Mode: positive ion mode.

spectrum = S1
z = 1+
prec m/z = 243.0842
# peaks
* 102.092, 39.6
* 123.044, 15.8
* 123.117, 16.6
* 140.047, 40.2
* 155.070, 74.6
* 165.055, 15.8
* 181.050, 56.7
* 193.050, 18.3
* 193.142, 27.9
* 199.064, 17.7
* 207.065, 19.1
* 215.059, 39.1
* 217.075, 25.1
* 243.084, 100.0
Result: The ion is C9H16NaO6+. Another ion of the same compound would help confirm this. Observed at 1.2 min.

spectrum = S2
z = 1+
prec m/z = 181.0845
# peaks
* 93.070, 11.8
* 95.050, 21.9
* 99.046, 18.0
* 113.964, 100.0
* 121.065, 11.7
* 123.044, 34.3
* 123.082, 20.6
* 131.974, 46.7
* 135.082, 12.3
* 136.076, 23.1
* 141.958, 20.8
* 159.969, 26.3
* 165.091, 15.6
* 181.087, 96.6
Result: Small ions: 123.044 C7H7O2+, 121.065 C8H9O+, 95.050 C6H7O+, 93.070 C7H9+. Observed at 1.2 min.

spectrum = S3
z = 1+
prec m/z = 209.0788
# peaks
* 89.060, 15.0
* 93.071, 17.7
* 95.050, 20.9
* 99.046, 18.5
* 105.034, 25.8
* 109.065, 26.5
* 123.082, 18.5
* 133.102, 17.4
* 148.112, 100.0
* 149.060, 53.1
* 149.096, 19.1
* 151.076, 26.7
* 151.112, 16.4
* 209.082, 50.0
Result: Small ions: 109.065 C7H9O+, 95.050 C6H7O+, 89.060 C4H9O2+. Observed at 1.2 min.

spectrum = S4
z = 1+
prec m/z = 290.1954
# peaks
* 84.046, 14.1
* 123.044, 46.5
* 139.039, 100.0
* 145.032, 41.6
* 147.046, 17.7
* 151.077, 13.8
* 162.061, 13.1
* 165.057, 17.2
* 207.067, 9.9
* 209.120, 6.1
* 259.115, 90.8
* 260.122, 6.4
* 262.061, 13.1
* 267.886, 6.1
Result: Ion formula probably C14H28NO5+. This scan alone may not settle the call. Some main peaks are unassigned, so the spectrum may be mixed. Observed at 1.2 min.

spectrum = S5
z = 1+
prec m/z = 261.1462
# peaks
* 84.045, 41.7 "C4H6NO+"
* 86.097, 100.0 "C5H12N+"
* 87.100, 5.7
* 130.050, 17.2 "C5H8NO3+"
* 132.102, 73.3 "C6H14NO2+"
* 133.106, 5.4
* 144.081, 4.1 "C10H10N+"
* 150.058, 7.2
* 159.091, 4.2 "C10H11N2+"
* 167.081, 6.8 "C8H11N2O2+"
* 198.112, 17.8 "C10H16NO3+"
* 213.088, 4.3 "C9H13N2O4+"
* 244.118, 15.5 "C11H18NO5+"
* 245.092, 7.8
Result: [M+H]+ of C11H20N2O5; a weak lead is gamma-Glutamylleucine, CC(C)CC(NC(=O)CCC(N)C(=O)O)C(=O)O or something close to it. Confidence 0.66. Observed at 1.2 min.
Candidates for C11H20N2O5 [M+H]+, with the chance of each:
gamma-Glutamylleucine, CC(C)CC(NC(=O)CCC(N)C(=O)O)C(=O)O (0.38)
gamma-Glu-Ile, CCC(C)C(NC(=O)CCC(N)C(=O)O)C(=O)O (0.11)
2-[[(4S)-4-amino-4-carboxybutanoyl]amino]hexanoic acid, CCCCC(NC(=O)CCC(N)C(=O)O)C(=O)O (0.03)
none of these (0.48)

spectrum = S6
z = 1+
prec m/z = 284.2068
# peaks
* 87.045, 23.6 "C4H7O2+"
* 89.060, 62.1 "C4H9O2+"
* 115.087, 4.9
* 133.086, 57.9 "C6H13O3+"
* 134.090, 4.5
* 177.113, 4.3
* 215.063, 9.9
* 219.124, 6.0
* 239.127, 5.8
* 239.149, 100.0 "C10H23O6+"
* 240.156, 12.3
* 279.015, 4.2
* 279.973, 4.0
Result: Ion C12H30NO6+, likely [M+NH4]+ of C12H26O6; structure open. This scan alone may not settle the call. Confidence 0.71. Observed at 1.2 min.

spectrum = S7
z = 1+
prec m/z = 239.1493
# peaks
* 84.961, 11.5
* 89.060, 100.0 "C4H9O2+"
* 97.066, 9.9
* 99.045, 13.2
* 109.066, 10.7
* 123.082, 9.8
* 133.086, 41.9 "C6H13O3+"
* 163.078, 13.6
* 179.073, 10.7
* 194.944, 13.0
* 195.126, 20.8
* 216.054, 13.4
* 217.963, 10.3
* 223.098, 10.8
Result: Ion formula probably C10H23O6+. Confidence 0.59. Observed at 1.2 min.
Candidates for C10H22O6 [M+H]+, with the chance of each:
pentaethylene glycol, OCCOCCOCCOCCOCCO (0.43)
none of these (0.57)

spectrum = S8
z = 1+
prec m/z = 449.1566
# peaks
* 84.046, 18.5
* 123.046, 16.9
* 130.050, 68.9 "C5H8NO3+"
* 139.040, 5.4
* 147.045, 5.7
* 147.076, 98.3 "C5H11N2O3+"
* 151.039, 44.5 "C8H7O3+"
* 165.056, 9.9
* 188.074, 14.7
* 303.086, 100.0 "C16H15O6+"
* 304.090, 19.5
Result: Ion C21H25N2O9+, likely [M+H]+ of C21H24N2O9; structure open. Confidence 0.88. Observed at 1.2 min.
Candidates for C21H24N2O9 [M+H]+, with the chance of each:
NC(=O)CCC(NCc1c(O)cc(O)c2c1OC(c1ccc(O)c(O)c1)C(O)C2)C(=O)O (in silico) (0.15)
none of these (0.85)

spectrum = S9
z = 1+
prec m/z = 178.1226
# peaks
* 81.071, 5.9
* 91.056, 23.0
* 95.087, 6.1
* 117.039, 8.9
* 118.048, 6.0
* 119.049, 69.5 "C8H7O+"
* 119.086, 8.5 "C9H11+"
* 120.054, 7.4
* 137.060, 6.6
* 147.044, 16.2
* 151.077, 6.1
* 161.060, 9.1
* 172.953, 7.8
* 178.124, 100.0 "C11H16NO+ precursor"
Result: The ion is C11H16NO+. This scan alone may not settle the call. Confidence 0.96. Observed at 1.2 min.

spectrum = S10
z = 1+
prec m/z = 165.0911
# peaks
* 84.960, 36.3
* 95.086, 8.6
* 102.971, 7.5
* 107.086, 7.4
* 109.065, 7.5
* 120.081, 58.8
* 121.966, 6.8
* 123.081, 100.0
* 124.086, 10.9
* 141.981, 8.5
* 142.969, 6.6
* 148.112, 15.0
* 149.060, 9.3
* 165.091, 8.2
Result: Mass differences fit C2H2O to 123.081. Small ions: 123.081 C8H11O+, 120.081 C8H10N+, 109.065 C7H9O+, 107.086 C8H11+, 95.086 C7H11+. Observed at 1.2 min.

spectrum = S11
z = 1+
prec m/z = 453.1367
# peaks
* 85.029, 7.1 "C4H5O2+"
* 123.044, 56.0 "C7H7O2+"
* 124.049, 4.5
* 139.039, 100.0 "C7H7O3+"
* 140.044, 6.2
* 147.046, 16.5
* 151.041, 6.8
* 163.041, 13.6
* 165.057, 21.8
* 291.087, 28.4 "C15H15O6+"
Result: [M+H]+ of C21H24O11; a weak lead is Catechin 7-O-glucopyranoside, OCC1OC(Oc2cc(O)c3c(c2)OC(c2ccc(O)c(O)c2)C(O)C3)C(O)C(O)C1O or something close to it. Confidence 0.50. Observed at 1.2 min.
Candidates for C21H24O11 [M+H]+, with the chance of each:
Catechin 7-O-glucopyranoside, OCC1OC(Oc2cc(O)c3c(c2)OC(c2ccc(O)c(O)c2)C(O)C3)C(O)C(O)C1O (0.50)
Catechin-5-O-glucoside, OCC1OC(Oc2cc(O)cc3c2CC(O)C(c2ccc(O)c(O)c2)O3)C(O)C(O)C1O (0.17)
Catechin 4'-O-glucopyranoside, OCC1OC(Oc2ccc(C3Oc4cc(O)cc(O)c4CC3O)cc2O)C(O)C(O)C1O (0.07)
Catechin 3'-glucoside, OCC1OC(Oc2cc(C3Oc4cc(O)cc(O)c4CC3O)ccc2O)C(O)C(O)C1O (0.05)
none of these (0.21)

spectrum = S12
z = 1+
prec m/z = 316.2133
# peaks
* 84.082, 14.6
* 86.097, 17.0 "C5H12N+"
* 87.045, 40.9 "C4H7O2+"
* 123.118, 9.5
* 149.062, 11.2
* 150.065, 12.4
* 159.065, 17.4 "C7H11O4+"
* 175.098, 5.3
* 176.094, 21.3
* 216.123, 84.7 "C10H18NO4+"
* 217.130, 15.3
* 270.978, 8.6
* 293.995, 9.7
* 316.211, 100.0 "C16H30NO5+ precursor"
Result: Ion C16H30NO5+, likely [M+H]+ of C16H29NO5; structure open. This scan alone may not settle the call. Confidence 0.83. Observed at 1.2 min.
Candidates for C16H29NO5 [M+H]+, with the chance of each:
COC(=O)CCC(=O)OCCN1C(C)(C)CC(O)CC1(C)C (0.40)
C=C(CC(=O)OC)OOCCN1C(C)(C)CC(O)CC1(C)C (0.05)
COC(=O)CCC(=O)OCCN1C(C)(C)CCC(O)C1(C)C (0.03)
none of these (0.52)

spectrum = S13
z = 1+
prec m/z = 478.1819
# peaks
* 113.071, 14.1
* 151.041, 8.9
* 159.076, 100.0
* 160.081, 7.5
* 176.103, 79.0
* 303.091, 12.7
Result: Small ions: 159.076 C6H11N2O3+, 113.071 C5H9N2O+. Observed at 1.2 min.

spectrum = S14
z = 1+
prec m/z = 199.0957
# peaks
* 93.070, 33.0 "C7H9+"
* 95.050, 91.9 "C6H7O+"
* 99.046, 31.3
* 111.082, 28.8
* 123.081, 50.1 "C8H11O+"
* 128.951, 35.1
* 135.081, 41.6 "C9H11O+"
* 139.075, 28.7 "C8H11O2+"
* 140.047, 72.3 "C7H8O3+•"
* 153.091, 40.1 "C9H13O2+"
* 155.070, 27.5 "C8H11O3+"
* 163.076, 29.8 "C10H11O2+"
* 181.089, 100.0
* 199.095, 32.2 "C10H15O4+ precursor"
Result: Ion C10H15O4+, likely [M+H]+ of C10H14O4; structure open. Confidence 0.93. Observed at 1.2 min.

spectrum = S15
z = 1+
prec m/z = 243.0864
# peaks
* 102.092, 32.9
* 140.047, 57.4 "C7H8O3+•"
* 155.070, 100.0 "C8H11O3+"
* 165.057, 18.6
* 181.050, 67.2 "C9H9O4+"
* 193.049, 30.8 "C10H9O4+"
* 193.138, 17.8
* 197.049, 20.5
* 207.066, 26.2 "C11H11O4+"
* 215.059, 47.3
* 217.075, 17.0
* 225.076, 23.2 "C11H13O5+"
* 233.070, 15.6
* 243.090, 15.9
Result: [M+H]+ of C11H14O6; best candidate, uncertain: 2,3-dihydroxy-1-(4-hydroxy-3,5-dimethoxyphenyl)propan-1-one, COc1cc(C(=O)C(O)CO)cc(OC)c1O. Confidence 0.57. Observed at 1.3 min.
Candidates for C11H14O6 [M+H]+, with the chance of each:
2,3-dihydroxy-1-(4-hydroxy-3,5-dimethoxyphenyl)propan-1-one, COc1cc(C(=O)C(O)CO)cc(OC)c1O (0.57)
methyl 2-hydroxy-2-(4-hydroxy-3,5-dimethoxyphenyl)acetate, COC(=O)C(O)c1cc(OC)c(O)c(OC)c1 (0.04)
syringylglycerol, COc1cc(C(=O)OCCO)cc(OC)c1O (0.03)
none of these (0.36)

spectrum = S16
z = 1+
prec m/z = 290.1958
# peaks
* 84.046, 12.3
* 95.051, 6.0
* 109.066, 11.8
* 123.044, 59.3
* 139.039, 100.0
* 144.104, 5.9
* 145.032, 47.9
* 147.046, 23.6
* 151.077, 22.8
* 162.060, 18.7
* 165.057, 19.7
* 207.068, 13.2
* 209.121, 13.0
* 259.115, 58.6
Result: Ion formula probably C14H28NO5+. This scan alone may not settle the call. Some main peaks are unassigned, so the spectrum may be mixed. Observed at 1.3 min.

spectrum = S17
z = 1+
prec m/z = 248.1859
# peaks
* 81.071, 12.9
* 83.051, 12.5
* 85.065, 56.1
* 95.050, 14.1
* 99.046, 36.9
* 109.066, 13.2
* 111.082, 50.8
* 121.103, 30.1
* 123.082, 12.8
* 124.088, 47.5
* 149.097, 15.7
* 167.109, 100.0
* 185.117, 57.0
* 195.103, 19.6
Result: Ion formula probably C12H26NO4+. This scan alone may not settle the call. Observed at 1.3 min.

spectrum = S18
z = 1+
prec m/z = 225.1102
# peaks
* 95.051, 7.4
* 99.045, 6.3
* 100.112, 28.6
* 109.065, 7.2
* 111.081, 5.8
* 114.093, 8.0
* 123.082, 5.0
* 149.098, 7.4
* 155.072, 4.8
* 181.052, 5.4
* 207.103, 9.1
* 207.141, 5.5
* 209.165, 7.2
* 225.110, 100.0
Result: Ion formula probably C10H18NaO4+. This scan alone may not settle the call. Observed at 1.3 min.

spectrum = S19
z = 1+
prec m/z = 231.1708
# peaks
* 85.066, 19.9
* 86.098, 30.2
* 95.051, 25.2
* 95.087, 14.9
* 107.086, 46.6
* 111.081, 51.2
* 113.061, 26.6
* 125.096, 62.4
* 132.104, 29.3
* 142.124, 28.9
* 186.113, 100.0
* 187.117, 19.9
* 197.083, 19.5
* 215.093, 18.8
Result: The ion is C11H23N2O3+. This scan alone may not settle the call. Observed at 1.3 min.

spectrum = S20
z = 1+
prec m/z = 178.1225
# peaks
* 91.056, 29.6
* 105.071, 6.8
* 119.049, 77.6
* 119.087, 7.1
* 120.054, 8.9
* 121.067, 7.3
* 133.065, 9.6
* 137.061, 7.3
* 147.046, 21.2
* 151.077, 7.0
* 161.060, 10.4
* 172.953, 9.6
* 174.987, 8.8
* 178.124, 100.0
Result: The ion is C11H16NO+. Observed at 1.3 min.

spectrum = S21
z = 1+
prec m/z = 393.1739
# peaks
* 123.046, 0.7
* 149.025, 11.1
* 150.027, 5.6 "C4H5N3NaO2+"
* 151.030, 0.8
* 151.041, 1.1
* 167.035, 1.0
* 241.228, 0.5
* 303.089, 1.9
* 304.091, 1.2 "C12H15N3NaO5+"
* 361.147, 4.4 "C15H22N4NaO5+"
* 362.154, 0.6
* 393.173, 100.0 "C16H26N4NaO6+ precursor"
Result: Ion C16H26N4NaO6+, likely [M+Na]+ of C16H26N4O6; structure open. Another ion of the same compound would help confirm this. Confidence 0.75. Observed at 1.3 min.

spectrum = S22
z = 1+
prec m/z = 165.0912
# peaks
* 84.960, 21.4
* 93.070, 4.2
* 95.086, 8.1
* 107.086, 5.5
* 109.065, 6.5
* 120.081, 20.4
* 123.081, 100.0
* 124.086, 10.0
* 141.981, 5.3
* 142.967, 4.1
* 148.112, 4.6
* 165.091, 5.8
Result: Formula candidates: C10H13O2+ 0.80. If C10H13O2+: fragment formulas: 123.081 C8H11O+, 109.065 C7H9O+, 107.086 C8H11+, 95.086 C7H11+, 93.070 C7H9+. Mass differences fit C2H2O to 123.081. Observed at 1.3 min.

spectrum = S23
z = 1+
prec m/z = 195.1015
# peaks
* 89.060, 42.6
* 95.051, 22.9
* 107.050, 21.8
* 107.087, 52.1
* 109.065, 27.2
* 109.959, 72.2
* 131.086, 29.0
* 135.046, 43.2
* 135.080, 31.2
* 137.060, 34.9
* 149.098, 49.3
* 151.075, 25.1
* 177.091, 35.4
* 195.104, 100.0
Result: Mass differences fit H2O to 177.091, C2H4O2 to 135.080, CH2O2 + H2O to 131.086. Small ions: 131.086 C10H11+, 109.065 C7H9O+, 107.050 C7H7O+, 89.060 C4H9O2+. Observed at 1.3 min.

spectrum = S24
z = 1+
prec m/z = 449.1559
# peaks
* 84.045, 13.6 "C4H6NO+"
* 123.046, 9.2
* 130.050, 84.5 "C5H8NO3+"
* 139.041, 8.9
* 147.076, 100.0 "C5H11N2O3+"
* 148.081, 8.6
* 151.039, 34.6 "C8H7O3+"
* 165.056, 4.1 "C9H9O3+"
* 303.086, 59.4 "C16H15O6+"
* 304.091, 12.1
Result: Ion C21H25N2O9+, likely [M+H]+ of C21H24N2O9; structure open. Confidence 0.88. Observed at 1.3 min.
Candidates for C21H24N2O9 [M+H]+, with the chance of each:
NC(=O)CCC(NCc1c(O)cc(O)c2c1OC(c1ccc(O)c(O)c1)C(O)C2)C(=O)O (in silico) (0.15)
none of these (0.85)

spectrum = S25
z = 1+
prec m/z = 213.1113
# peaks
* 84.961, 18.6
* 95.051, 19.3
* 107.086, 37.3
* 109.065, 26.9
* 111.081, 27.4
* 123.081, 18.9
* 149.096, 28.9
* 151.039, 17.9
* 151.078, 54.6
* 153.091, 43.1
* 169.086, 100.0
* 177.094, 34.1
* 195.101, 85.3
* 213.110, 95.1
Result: Mass differences fit H2O to 195.101, C2H4O2 to 153.091, CH2O2 + H2O to 149.096. Small ions: 149.096 C10H13O+, 123.081 C8H11O+, 111.081 C7H11O+, 109.065 C7H9O+, 107.086 C8H11+. Observed at 1.3 min.

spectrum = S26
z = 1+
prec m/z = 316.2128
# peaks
* 84.081, 16.1 "C5H10N+"
* 86.098, 13.8
* 87.045, 31.0 "C4H7O2+"
* 116.072, 12.2
* 139.041, 10.8
* 142.123, 15.3 "C8H16NO+"
* 159.067, 20.0
* 159.079, 14.3
* 176.092, 24.0 "C7H14NO4+"
* 200.106, 12.8
* 216.123, 93.5 "C10H18NO4+"
* 217.127, 13.6
* 300.192, 24.8
* 316.212, 100.0 "C16H30NO5+ precursor"
Result: Ion C16H30NO5+, likely [M+H]+ of C16H29NO5; structure open. This scan alone may not settle the call. Confidence 0.79. Observed at 1.3 min.
Candidates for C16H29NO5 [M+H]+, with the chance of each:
COC(=O)CCC(=O)OCCN1C(C)(C)CC(O)CC1(C)C (0.31)
C=C(CC(=O)OC)OOCCN1C(C)(C)CC(O)CC1(C)C (0.14)
COC(=O)CCC(=O)OCCN1C(C)(C)CCC(O)C1(C)C (0.03)
none of these (0.52)

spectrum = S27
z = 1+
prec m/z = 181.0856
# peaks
* 93.070, 30.1 "C7H9+"
* 95.050, 34.2 "C6H7O+"
* 99.044, 25.9 "C5H7O2+"
* 113.964, 83.3
* 121.065, 25.2 "C8H9O+"
* 123.044, 29.6 "C7H7O2+"
* 123.081, 100.0 "C8H11O+"
* 131.974, 36.9
* 135.081, 29.4 "C9H11O+"
* 141.959, 18.5
* 159.969, 24.2
* 163.075, 20.6 "C10H11O2+"
* 165.093, 27.1
* 181.085, 65.4 "C10H13O3+ precursor"
Result: Ion formula probably C10H13O3+. Confidence 0.67. Observed at 1.4 min.

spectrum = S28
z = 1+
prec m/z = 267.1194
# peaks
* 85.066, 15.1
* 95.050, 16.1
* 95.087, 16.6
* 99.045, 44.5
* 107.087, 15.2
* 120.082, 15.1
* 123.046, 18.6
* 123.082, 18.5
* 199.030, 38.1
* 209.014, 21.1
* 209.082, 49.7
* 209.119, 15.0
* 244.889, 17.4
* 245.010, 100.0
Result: Unknown. Observed at 1.4 min.

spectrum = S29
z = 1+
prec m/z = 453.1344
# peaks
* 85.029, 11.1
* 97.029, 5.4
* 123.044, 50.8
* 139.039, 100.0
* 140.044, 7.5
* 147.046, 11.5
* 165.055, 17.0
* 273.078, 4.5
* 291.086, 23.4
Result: Small ions: 123.044 C7H7O2+, 85.029 C4H5O2+. Observed at 1.4 min.

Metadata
Listed for the study as a whole: Homo sapiens, environmental samples
MS platform: Orbitrap (Q-Exactive)
Study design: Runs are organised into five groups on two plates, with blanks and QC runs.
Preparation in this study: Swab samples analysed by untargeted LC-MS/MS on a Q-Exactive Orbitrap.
Sample: material: swab
MassIVE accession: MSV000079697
